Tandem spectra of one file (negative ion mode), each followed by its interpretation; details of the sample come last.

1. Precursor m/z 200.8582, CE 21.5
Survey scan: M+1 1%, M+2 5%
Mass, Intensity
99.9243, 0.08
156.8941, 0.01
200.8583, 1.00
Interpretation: Likely inorganic or metal-containing ion. A better scan would help confirm this. Estimated probability 0.78. tR 993 s.

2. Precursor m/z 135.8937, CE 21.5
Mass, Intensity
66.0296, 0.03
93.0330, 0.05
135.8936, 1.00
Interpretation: Likely inorganic or metal-containing ion. A better scan would help confirm this. Estimated probability 0.78. tR 992 s.

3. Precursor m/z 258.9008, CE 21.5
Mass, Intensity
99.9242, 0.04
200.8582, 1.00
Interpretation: Likely inorganic or metal-containing ion. A better scan would help confirm this. Estimated probability 0.78. tR 993 s.

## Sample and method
Organism: Solanum lycopersicum
Mass spectrometer: Thermo Q Exactive Plus Orbitrap
Study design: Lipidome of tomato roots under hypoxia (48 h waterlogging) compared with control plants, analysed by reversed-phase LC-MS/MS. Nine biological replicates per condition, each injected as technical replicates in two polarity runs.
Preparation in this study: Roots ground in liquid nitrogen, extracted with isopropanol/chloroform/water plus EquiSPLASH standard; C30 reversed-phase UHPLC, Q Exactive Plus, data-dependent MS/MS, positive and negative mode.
Strain: Moneymaker
Method: C30 reversed phase, negative mode
Extract: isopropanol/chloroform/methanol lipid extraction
Material: roots
Treatment: control (no waterlogging)
Project: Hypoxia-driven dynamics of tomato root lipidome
